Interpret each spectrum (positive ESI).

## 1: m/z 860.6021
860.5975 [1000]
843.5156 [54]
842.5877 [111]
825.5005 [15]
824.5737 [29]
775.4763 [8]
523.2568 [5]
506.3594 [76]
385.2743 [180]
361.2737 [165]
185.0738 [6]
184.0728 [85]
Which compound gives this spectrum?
Tentative composition C46H87NO11P+. Elutes at 277 s.
Peak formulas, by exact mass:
  184.0728 = C5H15NO4P+
  361.2737 = C23H37O3+
  506.3594 = C26H53NO6P+
  842.5877 = C46H85NO10P+ (loss of H2O)
  860.5975 = precursor
Possible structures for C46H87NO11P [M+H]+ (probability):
  CCCCCCCCCCCCCCCCCC(=O)OCC(COP(=O)(O)OCC[N+](C)(C)C)OC(=O)CCCCCCC1C(O)CC(=O)C1C=CC(O)CCCCC (0.09)
  CCCCCCCCCCCCCCCCCC(=O)OC(COC(=O)CCCCCCC1C(O)CC(=O)C1C=CC(O)CCCCC)COP(=O)(O)OCC[N+](C)(C)C (0.04)
  something else (0.87)

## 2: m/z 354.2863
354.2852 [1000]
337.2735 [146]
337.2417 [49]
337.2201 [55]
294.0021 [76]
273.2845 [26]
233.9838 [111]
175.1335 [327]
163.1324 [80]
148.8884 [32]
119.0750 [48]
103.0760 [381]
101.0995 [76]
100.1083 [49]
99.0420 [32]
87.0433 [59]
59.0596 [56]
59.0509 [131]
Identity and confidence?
By mass alone: 163.1324 C8H19O3+, 103.0760 C5H11O2+, 87.0433 C4H7O2+, 59.0596 C2H7N2+. No formula scored well. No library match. Elutes at 287 s.

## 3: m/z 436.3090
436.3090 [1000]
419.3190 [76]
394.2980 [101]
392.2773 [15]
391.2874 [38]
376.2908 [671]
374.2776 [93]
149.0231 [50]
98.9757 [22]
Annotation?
Mass differences fit C2H2O to 394.2980, C2H4O2 to 376.2908. Formula candidates: C22H46NO5S+, score 0.45. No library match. Elutes at 276 s.

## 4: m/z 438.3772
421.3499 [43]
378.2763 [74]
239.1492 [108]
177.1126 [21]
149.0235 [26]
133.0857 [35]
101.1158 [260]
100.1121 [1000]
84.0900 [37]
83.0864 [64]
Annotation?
By mass alone: 100.1121 C6H14N+, 83.0864 C6H11+. No formula scored well. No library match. Elutes at 273 s.

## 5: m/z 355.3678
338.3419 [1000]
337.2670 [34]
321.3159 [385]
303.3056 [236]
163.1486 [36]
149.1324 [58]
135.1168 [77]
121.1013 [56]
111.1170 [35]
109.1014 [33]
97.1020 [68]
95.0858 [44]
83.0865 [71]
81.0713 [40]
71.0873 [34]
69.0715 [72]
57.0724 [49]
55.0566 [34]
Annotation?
Tentative composition C22H47N2O+. Elutes at 276 s.
Peak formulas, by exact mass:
  83.0865 = C6H11+
  95.0858 = C7H11+
  97.1020 = C7H13+
  121.1013 = C9H13+
  135.1168 = C10H15+
  149.1324 = C11H17+
  338.3419 = C22H44NO+ (loss of NH3)

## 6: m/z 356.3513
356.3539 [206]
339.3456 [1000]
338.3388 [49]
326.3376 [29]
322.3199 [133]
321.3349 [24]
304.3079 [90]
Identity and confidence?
Tentative composition C22H46NO2+. Some main peaks are unassigned, so the spectrum may be mixed. Elutes at 271 s.

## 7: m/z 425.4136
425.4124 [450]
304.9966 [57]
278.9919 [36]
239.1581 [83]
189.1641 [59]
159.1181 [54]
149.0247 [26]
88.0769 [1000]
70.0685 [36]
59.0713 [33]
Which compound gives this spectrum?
By mass alone: 159.1181 C12H15+, 88.0769 C4H10NO+. No formula scored well. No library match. Elutes at 284 s.

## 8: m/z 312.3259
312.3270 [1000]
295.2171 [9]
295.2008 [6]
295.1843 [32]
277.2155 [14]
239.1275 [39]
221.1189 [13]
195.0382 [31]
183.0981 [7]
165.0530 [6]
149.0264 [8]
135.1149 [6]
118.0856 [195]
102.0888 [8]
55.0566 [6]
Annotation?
Tentative composition C20H42NO+. This spectrum alone may not be enough to confirm it. Elutes at 271 s.

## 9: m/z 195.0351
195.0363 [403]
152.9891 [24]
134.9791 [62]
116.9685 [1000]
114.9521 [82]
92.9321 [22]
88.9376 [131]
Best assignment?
Reads as inorganic or metal-containing ion. Elutes at 289 s.

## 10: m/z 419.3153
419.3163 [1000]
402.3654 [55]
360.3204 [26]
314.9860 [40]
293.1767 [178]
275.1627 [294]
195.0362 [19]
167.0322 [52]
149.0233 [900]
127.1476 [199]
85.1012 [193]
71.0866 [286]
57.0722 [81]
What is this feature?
[M+H]+ of C26H42O4; a weak lead is Diisononyl phthalate, CC(C)CCCCCCOC(=O)c1ccccc1C(=O)OCCCCCCC(C)C or something close to it. Elutes at 289 s.
Peak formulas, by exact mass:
  71.0866 = C5H11+
  85.1012 = C6H13+
  127.1476 = C9H19+
  149.0233 = C8H5O3+
  293.1767 = C17H25O4+
  419.3163 = precursor
Possible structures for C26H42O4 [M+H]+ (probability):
  Diisononyl phthalate, CC(C)CCCCCCOC(=O)c1ccccc1C(=O)OCCCCCCC(C)C (0.66)
  Bis(3,5,5-trimethylhexyl) phthalate, CC(CCOC(=O)c1ccccc1C(=O)OCCC(C)CC(C)(C)C)CC(C)(C)C (0.08)
  something else (0.26)

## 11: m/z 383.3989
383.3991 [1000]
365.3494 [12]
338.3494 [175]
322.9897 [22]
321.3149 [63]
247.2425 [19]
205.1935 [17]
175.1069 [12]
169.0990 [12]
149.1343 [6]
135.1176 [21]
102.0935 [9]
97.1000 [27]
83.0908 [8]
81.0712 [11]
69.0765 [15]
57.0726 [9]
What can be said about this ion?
Tentative composition C24H51N2O+. This scan alone may not settle the call. Elutes at 276 s.

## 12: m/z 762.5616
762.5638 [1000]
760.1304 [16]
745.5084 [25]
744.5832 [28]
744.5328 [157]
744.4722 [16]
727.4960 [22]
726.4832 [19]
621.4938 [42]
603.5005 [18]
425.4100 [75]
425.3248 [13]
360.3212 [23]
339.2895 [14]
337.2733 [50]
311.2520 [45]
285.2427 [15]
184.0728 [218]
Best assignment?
Probably PS O-35:1, C41H80NO9P, as [M+H]+. Elutes at 277 s.
Peak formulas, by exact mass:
  184.0728 = C5H15NO4P+
  285.2427 = C17H33O3+
  337.2733 = C21H37O3+
  339.2895 = C21H39O3+
  425.3248 = C25H45O5+
  603.5005 = C38H67O5+
  744.5328 = C41H77O9P+•
  762.5638 = precursor

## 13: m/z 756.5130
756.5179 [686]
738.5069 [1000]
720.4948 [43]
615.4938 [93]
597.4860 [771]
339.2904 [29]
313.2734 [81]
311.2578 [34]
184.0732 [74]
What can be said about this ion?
Tentative composition C41H75NO9P+. Elutes at 283 s.
Peak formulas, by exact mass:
  184.0732 = C5H15NO4P+
  313.2734 = C19H37O3+
  615.4938 = C39H68O3P+
  720.4948 = C41H71NO7P+ (loss of 2 H2O)
  738.5069 = C41H73NO8P+ (loss of H2O)
  756.5179 = precursor

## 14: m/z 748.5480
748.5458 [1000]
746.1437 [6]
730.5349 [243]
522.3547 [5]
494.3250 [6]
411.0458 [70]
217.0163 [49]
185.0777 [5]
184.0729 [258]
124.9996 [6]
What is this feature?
Tentative composition C40H79NO9P+. Elutes at 274 s.
Peak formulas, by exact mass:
  184.0729 = C5H15NO4P+
  730.5349 = C40H77NO8P+ (loss of H2O)
  748.5458 = precursor

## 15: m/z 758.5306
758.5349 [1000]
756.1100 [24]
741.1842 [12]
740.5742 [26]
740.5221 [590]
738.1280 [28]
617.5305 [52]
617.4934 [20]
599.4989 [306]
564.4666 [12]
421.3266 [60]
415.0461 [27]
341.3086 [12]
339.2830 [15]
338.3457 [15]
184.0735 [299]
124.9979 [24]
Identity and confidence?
A weak lead: PE 36:3;O, C41H76NO9P, [M+H]+. Elutes at 277 s.
Peak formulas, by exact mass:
  184.0735 = C5H15NO4P+
  617.5305 = C36H74O5P+
  740.5221 = C41H75NO8P+ (loss of H2O)
  758.5349 = precursor

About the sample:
Sample origin: Homo sapiens
Material: cultured liver cells
Method: positive mode QTOF
Strain: Huh-7
Data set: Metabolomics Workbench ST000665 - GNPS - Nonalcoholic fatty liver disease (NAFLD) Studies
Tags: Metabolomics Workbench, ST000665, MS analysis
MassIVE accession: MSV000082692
